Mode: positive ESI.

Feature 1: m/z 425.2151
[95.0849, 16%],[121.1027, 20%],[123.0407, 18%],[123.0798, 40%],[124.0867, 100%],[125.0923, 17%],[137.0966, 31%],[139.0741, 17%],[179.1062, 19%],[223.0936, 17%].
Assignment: C20H34NaO8+; most likely C20H34O8 as [M+Na]+. No structure assigned. This scan alone may not settle the call. Eluted at 11.6 min.
Assigned peaks: 223.0936: C10H16NaO4+; 179.1062: C11H15O2+; 139.0741: C8H11O2+; 137.0966: C9H13O+; 95.0849: C7H11+

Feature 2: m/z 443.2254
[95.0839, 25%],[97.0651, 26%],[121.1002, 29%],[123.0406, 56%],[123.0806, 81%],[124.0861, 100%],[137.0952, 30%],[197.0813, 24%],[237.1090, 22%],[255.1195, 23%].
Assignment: Low-mass fragments fit 124.0861 C6H10N3+, 97.0651 C6H9O+. No formula scored well. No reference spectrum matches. Eluted at 11.7 min.

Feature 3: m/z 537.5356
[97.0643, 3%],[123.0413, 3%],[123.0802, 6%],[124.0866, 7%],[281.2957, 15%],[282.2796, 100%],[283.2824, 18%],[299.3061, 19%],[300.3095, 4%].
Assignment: [M+H]+ of C34H68N2O2; a weak lead is N-[2-(hexadecanoylamino)ethyl]hexadecanamide, CCCCCCCCCCCCCCCC(=O)NCCNC(=O)CCCCCCCCCCCCCCC or something close to it. Class: Fatty Acyls. Eluted at 11.7 min.
Structure candidates for C34H68N2O2 [M+H]+, most likely first: N-[2-(hexadecanoylamino)ethyl]hexadecanamide, CCCCCCCCCCCCCCCC(=O)NCCNC(=O)CCCCCCCCCCCCCCC, p=0.64; something else, p=0.36
Assigned peaks: 299.3061: C18H39N2O+; 282.2796: C18H36NO+

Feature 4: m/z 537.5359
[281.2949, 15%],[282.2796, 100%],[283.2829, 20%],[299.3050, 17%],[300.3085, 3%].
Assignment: [M+H]+ of C34H68N2O2; a weak lead is N-[2-(hexadecanoylamino)ethyl]hexadecanamide, CCCCCCCCCCCCCCCC(=O)NCCNC(=O)CCCCCCCCCCCCCCC or something close to it. Class: Fatty Acyls. Eluted at 11.7 min.
Structure candidates for C34H68N2O2 [M+H]+, most likely first: N-[2-(hexadecanoylamino)ethyl]hexadecanamide, CCCCCCCCCCCCCCCC(=O)NCCNC(=O)CCCCCCCCCCCCCCC, p=0.68; something else, p=0.32
Assigned peaks: 299.3050: C18H39N2O+; 282.2796: C18H36NO+; 281.2949: C18H37N2+

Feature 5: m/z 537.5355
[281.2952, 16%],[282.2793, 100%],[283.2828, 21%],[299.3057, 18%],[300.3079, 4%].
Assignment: [M+H]+ of C34H68N2O2; a weak lead is N-[2-(hexadecanoylamino)ethyl]hexadecanamide, CCCCCCCCCCCCCCCC(=O)NCCNC(=O)CCCCCCCCCCCCCCC or something close to it. Class: Fatty Acyls. Eluted at 11.8 min.
Structure candidates for C34H68N2O2 [M+H]+, most likely first: N-[2-(hexadecanoylamino)ethyl]hexadecanamide, CCCCCCCCCCCCCCCC(=O)NCCNC(=O)CCCCCCCCCCCCCCC, p=0.68; something else, p=0.32
Assigned peaks: 299.3057: C18H39N2O+; 282.2793: C18H36NO+; 281.2952: C18H37N2+

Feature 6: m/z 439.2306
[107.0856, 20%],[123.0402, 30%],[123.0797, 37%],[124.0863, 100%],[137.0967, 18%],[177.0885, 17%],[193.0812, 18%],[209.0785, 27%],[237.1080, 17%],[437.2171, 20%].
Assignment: Low-mass fragments fit 124.0863 C6H10N3+, 107.0856 C8H11+. No formula scored well. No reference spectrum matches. Eluted at 12.0 min.

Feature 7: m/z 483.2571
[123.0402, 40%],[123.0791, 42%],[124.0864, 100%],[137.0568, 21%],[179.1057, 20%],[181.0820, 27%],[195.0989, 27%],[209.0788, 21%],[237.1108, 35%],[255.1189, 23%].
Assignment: Low-mass fragments fit 124.0864 C6H10N3+. No formula scored well. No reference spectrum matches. Eluted at 12.0 min.

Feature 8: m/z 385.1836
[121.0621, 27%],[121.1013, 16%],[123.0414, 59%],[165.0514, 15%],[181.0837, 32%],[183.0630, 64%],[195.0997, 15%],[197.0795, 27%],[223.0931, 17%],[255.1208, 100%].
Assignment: Ion formula probably C17H30NaO8+. Eluted at 12.3 min.
Assigned peaks: 223.0931: C10H16NaO4+; 183.0630: C7H12NaO4+; 165.0514: C7H10NaO3+; 121.0621: C6H10NaO+

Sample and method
Organism listed for the study: Homo sapiens
Instrument: maXis
Study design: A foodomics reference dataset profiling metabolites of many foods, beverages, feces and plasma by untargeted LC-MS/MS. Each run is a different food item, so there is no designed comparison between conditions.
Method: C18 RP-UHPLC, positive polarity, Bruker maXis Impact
Extract: ethanol
Study: CIAO C18-LC-MS/MS Positive Polarity
Accession: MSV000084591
